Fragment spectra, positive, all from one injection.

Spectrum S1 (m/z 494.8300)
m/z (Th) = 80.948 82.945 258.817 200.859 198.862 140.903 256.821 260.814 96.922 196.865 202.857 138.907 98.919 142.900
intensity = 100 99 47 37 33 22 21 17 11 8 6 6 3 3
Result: Reads as inorganic or metal-containing ion. RT 0.6 min.

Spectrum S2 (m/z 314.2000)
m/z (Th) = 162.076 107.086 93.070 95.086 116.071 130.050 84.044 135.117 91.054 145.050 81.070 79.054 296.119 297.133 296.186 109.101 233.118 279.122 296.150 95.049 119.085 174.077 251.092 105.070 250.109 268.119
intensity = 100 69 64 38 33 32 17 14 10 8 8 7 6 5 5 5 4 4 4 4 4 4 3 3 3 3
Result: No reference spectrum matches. Formula: undetermined. Small ions: 135.117 C10H15+, 107.086 C8H11+, 95.086 C7H11+, 93.070 C7H9+, 91.054 C7H7+, 84.044 C4H6NO+, 81.070 C6H9+, 79.054 C6H7+. RT 4.1 min.

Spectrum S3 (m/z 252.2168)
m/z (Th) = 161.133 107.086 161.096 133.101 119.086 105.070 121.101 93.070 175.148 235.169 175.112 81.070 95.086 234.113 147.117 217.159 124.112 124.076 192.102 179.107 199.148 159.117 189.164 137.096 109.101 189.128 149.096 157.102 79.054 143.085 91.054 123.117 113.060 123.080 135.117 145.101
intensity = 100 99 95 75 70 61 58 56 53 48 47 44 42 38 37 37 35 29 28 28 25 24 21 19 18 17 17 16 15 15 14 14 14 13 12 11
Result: Tentative composition C12H30NO4+. The call may need more than this one scan. RT 5.2 min.

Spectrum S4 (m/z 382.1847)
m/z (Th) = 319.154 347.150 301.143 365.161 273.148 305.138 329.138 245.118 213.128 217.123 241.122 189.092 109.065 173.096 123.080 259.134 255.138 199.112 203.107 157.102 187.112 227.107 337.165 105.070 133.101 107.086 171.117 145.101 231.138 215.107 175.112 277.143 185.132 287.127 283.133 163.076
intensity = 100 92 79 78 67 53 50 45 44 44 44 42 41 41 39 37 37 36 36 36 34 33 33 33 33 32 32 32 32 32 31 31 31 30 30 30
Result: Tentative composition C19H28NO7+. RT 5.6 min.
Peak formulas, by exact mass: m/z 105.070 C8H9+ | m/z 107.086 C8H11+ | m/z 109.065 C7H9O+ | m/z 123.080 C8H11O+ | m/z 157.102 C12H13+ | m/z 163.076 C10H11O2+ | m/z 171.117 C13H15+ | m/z 173.096 C12H13O+ | m/z 175.112 C12H15O+ | m/z 185.132 C14H17+ | m/z 187.112 C13H15O+ | m/z 189.092 C12H13O2+ | m/z 199.112 C14H15O+ | m/z 203.107 C13H15O2+ | m/z 215.107 C14H15O2+ | m/z 217.123 C14H17O2+ | m/z 231.138 C15H19O2+ | m/z 241.122 C16H17O2+ | m/z 245.118 C15H17O3+ | m/z 255.138 C17H19O2+ | m/z 259.134 C16H19O3+ | m/z 273.148 C17H21O3+ | m/z 277.143 C16H21O4+ | m/z 283.133 C18H19O3+ | m/z 287.127 C17H19O4+ | m/z 301.143 C18H21O4+ | m/z 305.138 C17H21O5+ | m/z 319.154 C18H23O5+ | m/z 329.138 C19H21O5+ | m/z 337.165 C18H25O6+ | m/z 347.150 C19H23O6+ | m/z 365.161 C19H25O7+

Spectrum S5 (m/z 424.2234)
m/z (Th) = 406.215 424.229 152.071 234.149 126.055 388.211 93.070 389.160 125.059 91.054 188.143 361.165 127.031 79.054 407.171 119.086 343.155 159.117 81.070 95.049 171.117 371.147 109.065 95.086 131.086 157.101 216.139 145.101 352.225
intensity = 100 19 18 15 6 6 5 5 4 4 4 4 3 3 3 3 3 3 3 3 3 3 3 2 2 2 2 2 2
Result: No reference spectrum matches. Ranked ion formulas (unconfirmed): C22H35NO5P+ 0.15. Small ions: 152.071 C8H10NO2+, 126.055 C6H8NO2+. RT 5.7 min.

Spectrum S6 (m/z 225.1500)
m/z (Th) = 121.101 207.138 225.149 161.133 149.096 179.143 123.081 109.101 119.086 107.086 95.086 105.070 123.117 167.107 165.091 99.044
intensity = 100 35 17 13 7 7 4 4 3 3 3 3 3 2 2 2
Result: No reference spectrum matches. Formula: undetermined. Small ions: 161.133 C12H17+, 149.096 C10H13O+. RT 6.6 min.

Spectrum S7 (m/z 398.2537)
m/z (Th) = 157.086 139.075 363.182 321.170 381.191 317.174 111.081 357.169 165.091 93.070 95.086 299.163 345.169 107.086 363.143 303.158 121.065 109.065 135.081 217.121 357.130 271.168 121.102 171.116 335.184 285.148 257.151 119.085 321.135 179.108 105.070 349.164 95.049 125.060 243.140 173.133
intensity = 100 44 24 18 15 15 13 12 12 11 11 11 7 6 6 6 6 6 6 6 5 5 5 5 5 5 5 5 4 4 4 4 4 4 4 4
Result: Tentative composition C21H36NO6+. RT 6.9 min.
Peak formulas, by exact mass: m/z 93.070 C7H9+ | m/z 95.049 C6H7O+ | m/z 95.086 C7H11+ | m/z 105.070 C8H9+ | m/z 107.086 C8H11+ | m/z 109.065 C7H9O+ | m/z 111.081 C7H11O+ | m/z 119.085 C9H11+ | m/z 121.065 C8H9O+ | m/z 125.060 C7H9O2+ | m/z 135.081 C9H11O+ | m/z 139.075 C8H11O2+ | m/z 157.086 C8H13O3+ | m/z 165.091 C10H13O2+ | m/z 171.116 C13H15+ | m/z 173.133 C13H17+ | m/z 179.108 C11H15O2+ | m/z 271.168 C18H23O2+ | m/z 285.148 C18H21O3+ | m/z 303.158 C18H23O4+ | m/z 317.174 C19H25O4+ | m/z 321.170 C18H25O5+ | m/z 335.184 C19H27O5+

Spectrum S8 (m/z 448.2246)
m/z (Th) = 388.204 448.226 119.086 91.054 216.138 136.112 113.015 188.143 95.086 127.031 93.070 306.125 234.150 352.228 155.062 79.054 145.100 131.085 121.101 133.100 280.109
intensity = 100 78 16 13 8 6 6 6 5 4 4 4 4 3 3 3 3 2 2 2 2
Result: Ion C25H35ClNO4+, likely [M+H]+ of C25H34ClNO4; structure open. RT 7.1 min.
Peak formulas, by exact mass: m/z 91.054 C7H7+ | m/z 95.086 C7H11+ | m/z 113.015 C6H6Cl+ | m/z 119.086 C9H11+ | m/z 127.031 C7H8Cl+ | m/z 136.112 C9H14N+ | m/z 188.143 C13H18N+ | m/z 216.138 C14H18NO+ | m/z 388.204 C23H31ClNO2+ | m/z 448.226 C25H35ClNO4+ precursor

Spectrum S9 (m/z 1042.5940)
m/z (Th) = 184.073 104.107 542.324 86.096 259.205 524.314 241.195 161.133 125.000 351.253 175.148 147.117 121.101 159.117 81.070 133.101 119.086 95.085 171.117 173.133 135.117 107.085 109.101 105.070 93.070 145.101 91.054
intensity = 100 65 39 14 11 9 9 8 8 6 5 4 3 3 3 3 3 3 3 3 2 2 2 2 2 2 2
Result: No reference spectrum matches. Formula: undetermined. Small ions: 161.133 C12H17+, 104.107 C5H14NO+, 86.096 C5H12N+. RT 9.8 min.

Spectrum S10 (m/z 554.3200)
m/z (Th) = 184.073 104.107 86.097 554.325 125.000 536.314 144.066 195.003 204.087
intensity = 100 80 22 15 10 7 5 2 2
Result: Tentatively the lipid LPC 21:6 (C29H48NO7P, [M+H]+). RT 9.9 min.
Peak formulas, by exact mass: m/z 86.097 C5H12N+ | m/z 104.107 C5H14NO+ | m/z 125.000 C2H6O4P+ | m/z 144.066 C6H10NO3+ | m/z 184.073 C5H15NO4P+ | m/z 536.314 C29H47NO6P+ | m/z 554.325 C29H49NO7P+ precursor

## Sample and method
Source given for the study: environmental samples
MS platform: Q Exactive
Study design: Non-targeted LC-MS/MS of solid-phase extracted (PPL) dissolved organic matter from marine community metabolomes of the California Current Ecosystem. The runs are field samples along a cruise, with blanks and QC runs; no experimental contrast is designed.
Extract: PPL solid-phase extraction, methanol elution
Material: seawater dissolved organic matter
Latitude and longitude as deposited: 34.85 N, 121.58 W
Method: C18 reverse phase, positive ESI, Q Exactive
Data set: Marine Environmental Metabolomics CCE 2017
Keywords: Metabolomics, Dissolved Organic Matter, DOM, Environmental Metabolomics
